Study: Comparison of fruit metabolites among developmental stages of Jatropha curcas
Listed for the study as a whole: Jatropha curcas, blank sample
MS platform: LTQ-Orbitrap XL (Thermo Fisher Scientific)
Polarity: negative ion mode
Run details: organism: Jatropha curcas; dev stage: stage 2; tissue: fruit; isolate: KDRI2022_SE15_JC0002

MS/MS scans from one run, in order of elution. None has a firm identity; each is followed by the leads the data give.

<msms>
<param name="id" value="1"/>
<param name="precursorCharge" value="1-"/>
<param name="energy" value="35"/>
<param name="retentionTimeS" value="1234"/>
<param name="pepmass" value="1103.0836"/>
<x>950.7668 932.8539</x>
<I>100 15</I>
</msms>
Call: Ion formula probably C48H31O31-. This scan alone may not settle the call. Much of the strong signal is not assigned to this ion.

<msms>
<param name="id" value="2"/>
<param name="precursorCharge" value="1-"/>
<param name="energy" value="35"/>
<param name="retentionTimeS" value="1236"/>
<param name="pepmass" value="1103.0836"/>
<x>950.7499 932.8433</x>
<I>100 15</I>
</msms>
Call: Ion formula probably C48H31O31-. This scan alone may not settle the call. Much of the strong signal is not assigned to this ion.

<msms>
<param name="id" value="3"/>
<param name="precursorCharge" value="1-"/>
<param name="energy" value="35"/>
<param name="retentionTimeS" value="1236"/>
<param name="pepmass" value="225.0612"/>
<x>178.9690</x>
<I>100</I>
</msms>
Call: Ion formula probably C7H13O8-. Much of the strong signal is not assigned to this ion.

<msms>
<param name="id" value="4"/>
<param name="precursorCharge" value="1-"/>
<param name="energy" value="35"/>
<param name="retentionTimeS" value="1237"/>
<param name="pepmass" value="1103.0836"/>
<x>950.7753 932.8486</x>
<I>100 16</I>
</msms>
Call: Ion formula probably C48H31O31-. This scan alone may not settle the call. Much of the strong signal is not assigned to this ion.

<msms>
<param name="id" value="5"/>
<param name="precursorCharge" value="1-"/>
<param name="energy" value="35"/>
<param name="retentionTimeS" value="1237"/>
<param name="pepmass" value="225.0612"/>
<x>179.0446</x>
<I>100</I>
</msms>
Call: Ion formula probably C7H13O8-. Another ion of the same compound would help confirm this. Much of the strong signal is not assigned to this ion.

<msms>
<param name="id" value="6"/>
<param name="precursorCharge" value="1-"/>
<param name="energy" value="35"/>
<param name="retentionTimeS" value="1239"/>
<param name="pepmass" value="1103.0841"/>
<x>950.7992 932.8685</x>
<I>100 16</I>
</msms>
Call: Ion formula probably C48H31O31-. This scan alone may not settle the call. Much of the strong signal is not assigned to this ion.

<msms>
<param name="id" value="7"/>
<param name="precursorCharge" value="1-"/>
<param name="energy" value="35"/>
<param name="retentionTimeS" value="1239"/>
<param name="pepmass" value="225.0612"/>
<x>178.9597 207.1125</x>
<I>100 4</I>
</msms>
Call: Ion formula probably C7H13O8-. Another ion of the same compound would help confirm this. Much of the strong signal is not assigned to this ion.

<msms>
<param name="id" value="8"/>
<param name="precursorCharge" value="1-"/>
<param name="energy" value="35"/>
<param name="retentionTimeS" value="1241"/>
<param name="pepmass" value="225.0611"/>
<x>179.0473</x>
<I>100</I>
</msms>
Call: Ion formula probably C7H13O8-. Another ion of the same compound would help confirm this. Much of the strong signal is not assigned to this ion.

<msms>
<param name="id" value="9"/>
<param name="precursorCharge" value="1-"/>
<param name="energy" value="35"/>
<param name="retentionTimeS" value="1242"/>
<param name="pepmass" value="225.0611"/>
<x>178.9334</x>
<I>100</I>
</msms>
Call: Ion formula probably C7H13O8-. Another ion of the same compound would help confirm this. Much of the strong signal is not assigned to this ion.

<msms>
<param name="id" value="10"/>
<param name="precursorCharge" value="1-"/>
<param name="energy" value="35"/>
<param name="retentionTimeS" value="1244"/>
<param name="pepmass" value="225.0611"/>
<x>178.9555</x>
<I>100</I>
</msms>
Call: Ion formula probably C7H13O8-. Another ion of the same compound would help confirm this. Much of the strong signal is not assigned to this ion.

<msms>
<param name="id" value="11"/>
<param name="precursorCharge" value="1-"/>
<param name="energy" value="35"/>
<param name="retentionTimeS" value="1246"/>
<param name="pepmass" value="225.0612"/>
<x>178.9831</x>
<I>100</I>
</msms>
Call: Ion formula probably C7H13O8-. Much of the strong signal is not assigned to this ion.

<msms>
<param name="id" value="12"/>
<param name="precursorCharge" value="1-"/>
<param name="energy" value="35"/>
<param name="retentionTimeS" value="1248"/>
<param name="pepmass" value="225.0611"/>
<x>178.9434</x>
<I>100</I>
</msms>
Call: Ion formula probably C7H13O8-. Another ion of the same compound would help confirm this. Much of the strong signal is not assigned to this ion.

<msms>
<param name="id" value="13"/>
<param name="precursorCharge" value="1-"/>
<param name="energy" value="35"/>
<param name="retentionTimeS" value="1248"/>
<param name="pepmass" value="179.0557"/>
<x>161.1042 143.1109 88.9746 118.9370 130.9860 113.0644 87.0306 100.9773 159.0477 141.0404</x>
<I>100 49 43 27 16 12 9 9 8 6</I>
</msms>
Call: Ion formula probably C6H11O6-. This scan alone may not settle the call. Much of the strong signal is not assigned to this ion.

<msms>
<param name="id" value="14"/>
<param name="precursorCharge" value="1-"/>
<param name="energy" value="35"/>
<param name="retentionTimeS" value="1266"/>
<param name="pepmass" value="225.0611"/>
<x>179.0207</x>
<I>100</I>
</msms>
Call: Ion formula probably C7H13O8-.
Fragment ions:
- 179.0207: C5H7O7- loss of C2H6O

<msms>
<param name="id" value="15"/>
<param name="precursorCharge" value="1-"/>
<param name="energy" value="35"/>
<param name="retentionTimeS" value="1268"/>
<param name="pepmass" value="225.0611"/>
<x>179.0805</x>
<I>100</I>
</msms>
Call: Ion formula probably C7H13O8-. This scan alone may not settle the call. Much of the strong signal is not assigned to this ion.
